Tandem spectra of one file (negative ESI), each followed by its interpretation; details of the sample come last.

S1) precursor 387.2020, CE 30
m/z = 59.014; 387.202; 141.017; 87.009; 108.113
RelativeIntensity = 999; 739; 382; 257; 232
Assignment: Ion formula probably C19H31O8-. (p = 0.87) The spectrum may be mixed. Elutes at 12.7 min.

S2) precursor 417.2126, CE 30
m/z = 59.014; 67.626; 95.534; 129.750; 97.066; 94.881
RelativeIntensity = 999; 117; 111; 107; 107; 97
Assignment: Ion formula probably C20H33O9-. (p = 0.85) The spectrum may be mixed. Elutes at 12.7 min.

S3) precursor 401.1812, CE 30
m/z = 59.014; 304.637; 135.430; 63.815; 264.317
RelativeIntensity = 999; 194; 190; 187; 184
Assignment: The ion is C19H29O9-. This scan alone may not settle the call. (p = 0.96) The spectrum may be mixed. Elutes at 12.7 min.

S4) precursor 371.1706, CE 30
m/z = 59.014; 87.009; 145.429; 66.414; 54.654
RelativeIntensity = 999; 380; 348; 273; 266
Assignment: The ion is C18H27O8-. (p = 0.99) The spectrum may be mixed. Elutes at 12.7 min.

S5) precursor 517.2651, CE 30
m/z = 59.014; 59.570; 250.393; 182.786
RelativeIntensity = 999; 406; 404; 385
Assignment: Ion formula probably C25H41O11-. Another ion of the same compound would help confirm this. Some main peaks are unassigned, so the spectrum may be mixed. The spectrum may be mixed. Elutes at 12.7 min.

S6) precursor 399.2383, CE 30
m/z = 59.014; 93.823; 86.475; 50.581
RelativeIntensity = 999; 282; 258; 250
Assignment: The ion is C21H35O7-. This scan alone may not settle the call. (p = 0.97) The spectrum may be mixed. Elutes at 12.7 min.

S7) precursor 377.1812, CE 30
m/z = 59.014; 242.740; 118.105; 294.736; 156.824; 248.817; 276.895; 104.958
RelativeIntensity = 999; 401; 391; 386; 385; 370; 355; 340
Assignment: Ion formula probably C17H29O9-. This scan alone may not settle the call. Some main peaks are unassigned, so the spectrum may be mixed. The spectrum may be mixed. Elutes at 12.7 min.

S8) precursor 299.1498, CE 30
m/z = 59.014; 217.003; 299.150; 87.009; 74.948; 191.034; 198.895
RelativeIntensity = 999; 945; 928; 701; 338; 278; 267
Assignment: Ion formula probably C15H23O6-. This scan alone may not settle the call. The spectrum may be mixed. Elutes at 12.7 min.

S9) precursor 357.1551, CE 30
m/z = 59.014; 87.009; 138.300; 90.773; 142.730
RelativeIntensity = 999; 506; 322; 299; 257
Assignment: The ion is C17H25O8-. (p = 0.97) The spectrum may be mixed. Elutes at 12.8 min.

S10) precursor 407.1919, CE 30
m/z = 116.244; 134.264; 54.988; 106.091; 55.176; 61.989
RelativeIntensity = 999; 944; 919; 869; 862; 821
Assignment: The ion is C18H31O10-. This scan alone may not settle the call. Some main peaks are unassigned, so the spectrum may be mixed. Elutes at 12.8 min.

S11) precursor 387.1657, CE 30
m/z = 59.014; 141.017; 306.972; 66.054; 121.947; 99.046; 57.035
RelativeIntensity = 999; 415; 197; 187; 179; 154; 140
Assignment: Ion formula probably C18H27O9-. (p = 0.57) The spectrum may be mixed. Elutes at 12.8 min.

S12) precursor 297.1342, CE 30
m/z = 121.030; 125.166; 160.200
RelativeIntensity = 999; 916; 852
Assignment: Ion formula probably C15H21O6-. The spectrum may be mixed. Elutes at 12.8 min.

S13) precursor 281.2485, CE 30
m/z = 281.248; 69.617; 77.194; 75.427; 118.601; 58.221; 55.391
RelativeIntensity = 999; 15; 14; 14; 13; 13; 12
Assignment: Ion formula probably C18H33O2-. This scan alone may not settle the call. Elutes at 12.8 min.

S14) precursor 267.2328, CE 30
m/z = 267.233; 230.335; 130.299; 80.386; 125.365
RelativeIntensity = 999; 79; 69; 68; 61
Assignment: Ion formula probably C17H31O2-. This scan alone may not settle the call. Elutes at 12.8 min.

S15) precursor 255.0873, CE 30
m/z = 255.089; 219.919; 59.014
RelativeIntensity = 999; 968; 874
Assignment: Ion formula probably C12H15O6-. This scan alone may not settle the call. The spectrum may be mixed. Elutes at 12.8 min.

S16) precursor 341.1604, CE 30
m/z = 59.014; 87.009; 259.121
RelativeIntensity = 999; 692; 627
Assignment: Ion formula probably C17H25O7-. This scan alone may not settle the call. (p = 0.87) The spectrum may be mixed. Elutes at 12.8 min.

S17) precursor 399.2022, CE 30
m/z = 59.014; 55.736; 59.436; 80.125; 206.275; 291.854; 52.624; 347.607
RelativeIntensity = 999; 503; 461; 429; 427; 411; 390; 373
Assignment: The ion is C20H31O8-. This scan alone may not settle the call. Some main peaks are unassigned, so the spectrum may be mixed. The spectrum may be mixed. Elutes at 12.8 min.

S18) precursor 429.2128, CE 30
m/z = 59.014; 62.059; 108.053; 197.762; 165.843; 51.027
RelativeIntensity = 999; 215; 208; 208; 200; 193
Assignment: Ion formula probably C21H33O9-. This scan alone may not settle the call. Some main peaks are unassigned, so the spectrum may be mixed. The spectrum may be mixed. Elutes at 12.8 min.

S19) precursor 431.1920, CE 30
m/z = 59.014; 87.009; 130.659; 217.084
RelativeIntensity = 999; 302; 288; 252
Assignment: The ion is C20H31O10-. This scan alone may not settle the call. (p = 0.93) The spectrum may be mixed. Elutes at 12.8 min.

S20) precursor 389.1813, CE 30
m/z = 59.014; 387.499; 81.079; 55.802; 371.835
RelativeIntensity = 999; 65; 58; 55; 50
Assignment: The ion is C18H29O9-. (p = 0.91) The spectrum may be mixed. Elutes at 12.8 min.

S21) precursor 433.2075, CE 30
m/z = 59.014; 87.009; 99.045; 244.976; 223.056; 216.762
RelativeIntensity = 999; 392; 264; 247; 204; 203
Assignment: Ion formula probably C20H33O10-. This scan alone may not settle the call. (p = 0.81). Elutes at 12.8 min.

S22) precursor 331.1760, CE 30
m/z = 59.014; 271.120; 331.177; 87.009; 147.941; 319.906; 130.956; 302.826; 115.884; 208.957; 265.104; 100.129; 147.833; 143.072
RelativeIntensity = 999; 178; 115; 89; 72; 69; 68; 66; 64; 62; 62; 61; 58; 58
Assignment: The ion is C16H27O7-. This scan alone may not settle the call. (p = 0.96) The spectrum may be mixed. Elutes at 12.8 min.

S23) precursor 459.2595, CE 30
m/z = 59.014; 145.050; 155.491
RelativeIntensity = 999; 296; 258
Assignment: Ion formula probably C23H39O9-. This scan alone may not settle the call. (p = 0.71) The spectrum may be mixed. Elutes at 12.8 min.

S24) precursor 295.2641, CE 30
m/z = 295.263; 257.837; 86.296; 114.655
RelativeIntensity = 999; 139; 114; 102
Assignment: The ion is C19H35O2-. Possibly formed in the source. Elutes at 12.8 min.

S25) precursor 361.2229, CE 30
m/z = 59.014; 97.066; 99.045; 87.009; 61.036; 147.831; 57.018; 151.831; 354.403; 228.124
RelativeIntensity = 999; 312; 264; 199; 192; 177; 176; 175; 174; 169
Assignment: Ion formula probably C18H33O7-. (p = 0.65) The spectrum may be mixed. Elutes at 12.8 min.

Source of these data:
Species: Caenorhabditis elegans
Acquired on: Thermo Orbitrap ID-X Tribrid
Material: whole worms (day 1 adults)
Genotype: osm-8(dr170) mutant
Method: negative mode lipidomics, C18
Medium: NGM plates with OP50, 51 mM NaCl
Time: day 1 adult
This injection: sample source: C.Elegans tissue
Title: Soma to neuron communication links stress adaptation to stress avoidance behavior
